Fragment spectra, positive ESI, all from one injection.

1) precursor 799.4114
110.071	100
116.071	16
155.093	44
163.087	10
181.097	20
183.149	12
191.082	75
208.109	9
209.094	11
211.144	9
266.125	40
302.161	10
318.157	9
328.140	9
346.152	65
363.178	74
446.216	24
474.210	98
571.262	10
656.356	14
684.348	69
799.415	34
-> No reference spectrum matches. No formula scored well. By mass alone: 116.071 C5H10NO2+. Eluted at 2.1 min.

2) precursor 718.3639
86.097	45	C5H12N+
116.071	8	C5H10NO2+
171.113	35	C8H15N2O2+
181.097	100	C9H13N2O2+
187.144	14	C9H19N2O2+
189.087	7
197.128	9	C10H17N2O2+
199.108	48	C9H15N2O3+
201.087	20
215.139	16	C10H19N2O3+
243.134	21
284.196	7
294.181	33	C15H24N3O3+
312.191	12
332.182	8
351.167	8
369.177	18
387.189	7
441.235	16
464.252	13
482.262	25
530.282	56
-> C30H52N7O13+; most likely C30H51N7O13 as [M+H]+. No structure assigned. Eluted at 1.9 min.

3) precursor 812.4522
86.097	20	C5H12N+
141.066	5	C6H9N2O2+
158.093	31	C6H12N3O2+
171.113	14	C8H15N2O2+
183.149	87	C10H19N2O+
186.088	36	C7H12N3O3+
199.108	20	C9H15N2O3+
211.144	68	C11H19N2O2+
215.139	23	C10H19N2O3+
217.118	98
226.118	21
243.134	8
257.161	5	C11H21N4O3+
267.146	12
268.129	14
268.165	11
285.155	57
294.181	21
312.191	100
318.166	37
528.303	78
596.343	11
-> C36H62N9O12+; most likely C36H61N9O12 as [M+H]+. No structure assigned. Likely class: Polypeptides. Eluted at 2.0 min.

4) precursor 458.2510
86.097	4
112.087	17	C5H10N3+
115.087	3
127.087	5	C6H11N2O+
140.082	4	C6H10N3O+
154.098	5	C7H12N3O+
155.082	7	C7H11N2O2+
157.109	12	C6H13N4O+
169.109	26	C7H13N4O+
197.103	22	C8H13N4O2+
214.130	4
215.139	3
217.134	5	C13H17N2O+
311.182	7	C13H23N6O3+
345.168	3
413.230	13	C21H29N6O3+ loss of CH3NO
430.257	100	C21H32N7O3+ loss of CO
458.251	70	C22H32N7O4+ precursor
-> C22H32N7O4+; most likely C22H31N7O4 as [M+H]+. No structure assigned. Eluted at 2.0 min.

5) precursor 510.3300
116.071	15	C5H10NO2+
171.149	12	C9H19N2O+
197.129	4	C10H17N2O2+
199.144	15	C10H19N2O2+
213.124	100	C10H17N2O3+
312.191	4
-> Likely CC(C)C(N)C(=O)NC(C(=O)NC(C(=O)N1CCCC1C(=O)N1CCCC1C(=O)O)C(C)C)C(C)C or a close isomer (C25H43N5O6, [M+H]+). Eluted at 1.9 min.
Chance of each structure for C25H43N5O6 [M+H]+: CC(C)C(N)C(=O)NC(C(=O)NC(C(=O)N1CCCC1C(=O)N1CCCC1C(=O)O)C(C)C)C(C)C: 77%; none of these: 23%

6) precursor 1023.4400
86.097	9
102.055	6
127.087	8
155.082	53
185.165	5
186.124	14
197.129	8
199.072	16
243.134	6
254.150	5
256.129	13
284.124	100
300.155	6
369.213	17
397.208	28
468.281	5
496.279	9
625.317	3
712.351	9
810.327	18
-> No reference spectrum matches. No formula scored well. By mass alone: 102.055 C4H8NO2+, 86.097 C5H12N+. Eluted at 2.1 min.

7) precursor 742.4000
86.097	18	C5H12N+
127.087	6	C6H11N2O+
148.060	7
155.082	57	C7H11N2O2+
169.134	17	C9H17N2O+
185.165	10	C10H21N2O+
187.071	7
197.128	18	C10H17N2O2+
243.135	6
254.150	9	C12H20N3O3+
256.129	15
284.124	100
300.155	9
355.200	10
369.214	18
383.193	29
397.209	34
468.282	20
496.278	27
595.345	13
643.332	6	C28H47N6O11+ loss of C5H9NO
742.401	61	C33H56N7O12+ precursor
-> [M+H]+ of C33H55N7O12; a weak lead is CCC(C)C(NC(=O)C(CCC(=O)O)NC(=O)CNC(=O)C1CCCN1C(=O)C(N)C(C)C)C(=O)NC(C(=O)NC(CCC(=O)O)C(=O)O)C(C)C or something close to it. Eluted at 2.1 min.
Chance of each structure for C33H55N7O12 [M+H]+: CCC(C)C(NC(=O)C(CCC(=O)O)NC(=O)CNC(=O)C1CCCN1C(=O)C(N)C(C)C)C(=O)NC(C(=O)NC(CCC(=O)O)C(=O)O)C(C)C: 55%; CC(C)CC(NC(=O)C(CCC(=O)O)NC(=O)CNC(=O)C1CCCN1C(=O)C(N)C(C)C)C(=O)NC(C(=O)NC(CCC(=O)O)C(=O)O)C(C)C (in silico): 3%; none of these: 42%

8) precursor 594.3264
86.097	13	C5H12N+
110.071	15	C5H8N3+
127.087	13	C6H11N2O+
129.102	9	C6H13N2O+
155.082	97	C7H11N2O2+
183.076	3
183.149	100	C10H19N2O+
211.145	3
213.087	8
217.119	5
230.114	51
240.171	21	C12H22N3O2+
252.134	35	C12H18N3O3+
337.224	97
365.219	46
577.294	8	C27H41N6O8+ loss of NH3
594.326	63	C27H44N7O8+ precursor
-> [M+H]+ of C27H43N7O8; a weak lead is CCC(C)C(NC(=O)C1CCCN1C(=O)CNC(=O)C1CCCN1)C(=O)N1CCCC1C(=O)NC(CC(N)=O)C(=O)O or something close to it. Eluted at 1.9 min.
Chance of each structure for C27H43N7O8 [M+H]+: CCC(C)C(NC(=O)C1CCCN1C(=O)CNC(=O)C1CCCN1)C(=O)N1CCCC1C(=O)NC(CC(N)=O)C(=O)O: 70%; CC(C)CC(NC(=O)C1CCCN1C(=O)CNC(=O)C1CCCN1)C(=O)N1CCCC1C(=O)NC(CC(N)=O)C(=O)O (in silico): 4%; none of these: 26%

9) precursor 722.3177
98.060	4
101.071	6	C4H9N2O+
115.087	5	C5H11N2O+
126.055	5	C6H8NO2+
195.113	7	C10H15N2O2+
198.124	4	C9H16N3O2+
203.118	10	C12H15N2O+
216.098	11
217.082	7
226.119	17	C10H16N3O3+
231.113	3
234.108	4
267.116	10
295.111	5
313.151	3
314.135	4
323.172	9
328.165	10
331.161	20
341.183	4
392.165	6
428.215	100
-> Best ion formula, uncertain: C32H48N7O10S+. Eluted at 2.1 min.
Chance of each structure for C32H47N7O10S [M+H]+: CS(=O)CCC(N)C(=O)NC(Cc1ccccc1)C(=O)N1CCCC1C(=O)N1CCCC1C(=O)NC(CCC(N)=O)C(=O)NC(CO)C(=O)O (in silico): 10%; none of these: 90%

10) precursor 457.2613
84.044	10	C4H6NO+
86.097	62	C5H12N+
98.060	19	C5H8NO+
101.071	9	C4H9N2O+
116.071	29	C5H10NO2+
126.055	17	C6H8NO2+
129.102	8	C6H13N2O+
183.149	65	C10H19N2O+
197.129	18	C10H17N2O2+
201.124	12	C9H17N2O3+
211.144	58	C11H19N2O2+
215.139	54	C10H19N2O3+
226.119	14	C10H16N3O3+
227.103	10	C10H15N2O4+
227.122	10
229.119	14	C10H17N2O4+
229.155	11	C11H21N2O3+
242.150	9	C11H20N3O3+
243.134	34	C11H19N2O4+
247.111	90	C18H15O+
344.164	100	C18H22N3O4+
358.218	23
-> C21H37N4O7+; most likely C21H36N4O7 as [M+H]+. No structure assigned. This scan alone may not settle the call. Eluted at 2.1 min.

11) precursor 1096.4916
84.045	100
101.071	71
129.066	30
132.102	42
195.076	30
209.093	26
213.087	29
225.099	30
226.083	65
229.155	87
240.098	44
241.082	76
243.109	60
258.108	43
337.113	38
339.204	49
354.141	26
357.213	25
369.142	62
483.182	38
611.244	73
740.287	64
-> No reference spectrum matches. No formula scored well. By mass alone: 101.071 C4H9N2O+, 84.045 C4H6NO+. Eluted at 2.0 min.

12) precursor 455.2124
84.045	48	C4H6NO+
84.081	3
86.097	9	C5H12N+
102.055	74	C4H8NO2+
110.071	3
116.071	7	C5H10NO2+
118.086	25	C5H12NO2+
129.102	5	C6H13N2O+
155.118	4
181.097	64	C9H13N2O2+
183.113	91	C9H15N2O2+
191.082	6	C10H11N2O2+
201.123	3
208.107	4
209.092	48	C10H13N2O3+
211.108	8	C10H15N2O3+
229.119	100	C10H17N2O4+
229.155	3
247.129	7	C10H19N2O5+
310.140	3
338.135	29	C15H20N3O6+
447.347	3
-> C20H31N4O8+; most likely C20H32N4O9 as [M+H-H2O]+. No structure assigned. This scan alone may not settle the call. Eluted at 1.9 min.
Chance of each structure for C20H32N4O9 [M+H-H2O]+: CC(C)C(NC(=O)C(CCC(=O)O)NC(=O)C1CCCN1C(=O)C(N)CCC(=O)O)C(=O)O (in silico): 13%; none of these: 87%

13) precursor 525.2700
86.097	13	C5H12N+
110.071	23	C5H8N3+
115.087	3
130.050	8	C5H8NO3+
147.076	32	C5H11N2O3+
226.119	4	C10H16N3O3+
227.104	8
244.129	100	C10H18N3O4+
-> The ion is C23H37N6O8+. This scan alone may not settle the call. Eluted at 1.9 min.

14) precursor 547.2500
84.045	47	C4H6NO+
86.097	29	C5H12N+
101.071	69	C4H9N2O+
130.065	49	C9H8N+
133.061	23	C4H9N2O3+
159.092	89	C10H11N2+
170.060	69	C11H8NO+
183.113	42	C9H15N2O2+
183.149	32	C10H19N2O+
228.135	100	C10H18N3O3+
229.119	54
233.129	35	C13H17N2O2+
234.132	32
244.093	30	C9H14N3O5+
246.145	36	C10H20N3O4+
261.123	30	C14H17N2O3+
262.127	23
285.087	49
302.113	27	C15H16N3O4+
377.190	18
430.174	21	C20H24N5O6+
530.226	19	C25H32N5O8+ loss of NH3
-> C25H35N6O8+; most likely C25H34N6O8 as [M+H]+. No structure assigned. This scan alone may not settle the call. Eluted at 2.0 min.
Chance of each structure for C25H34N6O8 [M+H]+: CC(C)C(NC(=O)C(CCC(N)=O)NC(=O)C(CC(=O)O)NC(=O)C(N)Cc1c[nH]c2ccccc12)C(=O)O (in silico): 20%; none of these: 80%

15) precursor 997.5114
110.071	100	C5H8N3+
155.093	48	C6H11N4O+
163.087	10	C9H11N2O+
181.097	19	C9H13N2O2+
191.082	83	C10H11N2O2+
209.093	16	C10H13N2O3+
217.119	51
249.098	13
266.125	47
300.145	11
302.161	11
314.171	78
318.156	12
345.167	7
346.151	78
363.178	94
446.214	28
474.210	98
571.264	16
656.352	14
684.348	66
997.510	40	C46H69N12O13+ precursor
-> Best ion formula, uncertain: C46H69N12O13+. Eluted at 2.0 min.

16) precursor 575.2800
86.097	18	C5H12N+
98.060	13	C5H8NO+
115.087	16	C5H11N2O+
120.081	86	C8H10N+
126.055	15	C6H8NO2+
195.113	9	C10H15N2O2+
198.123	9	C9H16N3O2+
216.098	23	C8H14N3O4+
217.083	15
217.134	100	C13H17N2O+
226.119	50	C10H16N3O3+
234.108	9	C8H16N3O5+
245.129	60	C14H17N2O2+
304.198	9	C12H26N5O4+
314.134	10
331.161	75	C13H23N4O6+
350.205	10
428.214	74	C18H30N5O7+
447.259	23
470.240	11	C24H32N5O5+
530.295	22
558.293	11
-> Likely NC(=O)CCC(NC(=O)C1CCCN1C(=O)C1CCCN1C(=O)C(N)Cc1ccccc1)C(=O)NC(CO)C(=O)O or a close isomer (C27H38N6O8, [M+H]+). Eluted at 2.0 min.
Chance of each structure for C27H38N6O8 [M+H]+: NC(=O)CCC(NC(=O)C1CCCN1C(=O)C1CCCN1C(=O)C(N)Cc1ccccc1)C(=O)NC(CO)C(=O)O: 74%; none of these: 26%

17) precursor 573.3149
112.087	16	C5H10N3+
116.071	4	C5H10NO2+
120.081	4	C8H10N+
127.087	6	C6H11N2O+
140.082	4	C6H10N3O+
154.097	4	C7H12N3O+
155.082	13	C7H11N2O2+
157.109	9	C6H13N4O+
169.108	28	C7H13N4O+
197.103	16
214.130	2	C8H16N5O2+
217.134	8	C13H17N2O+
245.129	3	C14H17N2O2+
263.139	2
302.149	3
413.230	6
430.256	2
441.225	2
459.235	5	C22H31N6O5+
476.261	10	C22H34N7O5+ loss of C5H7NO
556.287	10	C27H38N7O6+ loss of NH3
573.315	100	C27H41N8O6+ precursor
-> [M+H]+ of C27H40N8O6; a weak lead is NC(N)=NCCCC(N)C(=O)NCC(=O)N1CCCC1C(=O)NC(Cc1ccccc1)C(=O)N1CCCC1C(=O)O or something close to it. Eluted at 2.0 min.
Chance of each structure for C27H40N8O6 [M+H]+: NC(N)=NCCCC(N)C(=O)NCC(=O)N1CCCC1C(=O)NC(Cc1ccccc1)C(=O)N1CCCC1C(=O)O: 14%; none of these: 86%

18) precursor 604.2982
84.044	5	C4H6NO+
98.060	6	C5H8NO+
116.071	49	C5H10NO2+
136.076	86	C8H10NO+
169.134	100	C9H17N2O+
181.097	5	C9H13N2O2+
197.129	67	C10H17N2O2+
201.123	8	C9H17N2O3+
209.092	8	C10H13N2O3+
227.103	80	C10H15N2O4+
229.119	15	C10H17N2O4+
233.129	73	C13H17N2O2+
245.112	6	C10H17N2O5+
261.123	75	C14H17N2O3+
314.186	7	C18H24N3O2+
326.171	56	C15H24N3O5+
342.182	20	C19H24N3O3+
360.192	28	C19H26N3O4+
441.236	14
461.239	16	C23H33N4O6+
489.235	80	C24H33N4O7+
604.298	61	C29H42N5O9+ precursor
-> Likely beta-casochemotide-1, CC(C)C(NC(=O)C1CCCN1C(=O)C(N)Cc1ccc(O)cc1)C(=O)NC(CCC(=O)O)C(=O)N1CCCC1C(=O)O or a close isomer (C29H41N5O9, [M+H]+). Eluted at 1.9 min.
Chance of each structure for C29H41N5O9 [M+H]+: beta-casochemotide-1, CC(C)C(NC(=O)C1CCCN1C(=O)C(N)Cc1ccc(O)cc1)C(=O)NC(CCC(=O)O)C(=O)N1CCCC1C(=O)O: 79%; none of these: 21%

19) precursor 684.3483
86.097	7	C5H12N+
110.071	64	C5H8N3+
112.087	5	C5H10N3+
155.093	30	C6H11N4O+
181.097	16	C9H13N2O2+
191.082	50	C10H11N2O2+
209.092	9	C10H13N2O3+
249.098	8
266.125	27
300.145	6
302.160	9
318.157	8
328.141	6
346.152	53
363.178	61
446.215	21
474.210	100
476.262	6
571.263	20
639.324	6	C31H43N8O7+ loss of CH3NO
656.353	26	C31H46N9O7+ loss of CO
684.345	52	C32H46N9O8+ precursor
-> Best ion formula, uncertain: C32H46N9O8+. Eluted at 2.1 min.

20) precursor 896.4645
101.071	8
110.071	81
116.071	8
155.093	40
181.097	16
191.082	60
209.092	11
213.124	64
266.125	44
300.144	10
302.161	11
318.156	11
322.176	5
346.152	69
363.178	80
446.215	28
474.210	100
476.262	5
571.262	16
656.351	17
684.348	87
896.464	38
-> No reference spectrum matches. No formula scored well. By mass alone: 116.071 C5H10NO2+, 101.071 C4H9N2O+. Eluted at 2.0 min.

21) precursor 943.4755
86.097	8	C5H12N+
102.055	6	C4H8NO2+
127.087	11	C6H11N2O+
155.082	60	C7H11N2O2+
185.165	4
186.124	15	C8H16N3O2+
187.071	6
197.129	9	C10H17N2O2+
217.083	4
229.119	4
243.135	6
256.129	14
284.124	100
300.155	6
369.214	20
397.209	32
468.283	4
496.278	10
610.322	6
625.321	7
709.388	6
730.362	33
-> Best ion formula, uncertain: C40H67N10O16+. Eluted at 2.1 min.

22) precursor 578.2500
84.044	6	C4H6NO+
86.097	37	C5H12N+
102.055	8	C4H8NO2+
104.053	11	C4H10NS+
110.071	9	C5H8N3+
127.087	100	C6H11N2O+
132.102	35	C6H14NO2+
155.082	5	C7H11N2O2+
175.090	73	C7H15N2OS+
181.061	6	C8H9N2O3+
199.072	7	C8H11N2O4+
201.124	7	C9H17N2O3+
203.085	48
227.067	11	C9H11N2O5+
245.077	10
247.129	9
261.090	5
312.155	6
332.128	10
358.161	10
376.172	6
447.155	8
-> C23H40N5O10S+; most likely C23H39N5O10S as [M+H]+. No structure assigned. This scan alone may not settle the call. Eluted at 2.0 min.

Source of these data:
Sample origin: Bacillus subtilis
Acquired on: Q Exactive
Medium: LB
Title: Bacilus subtilis fungus interaction II
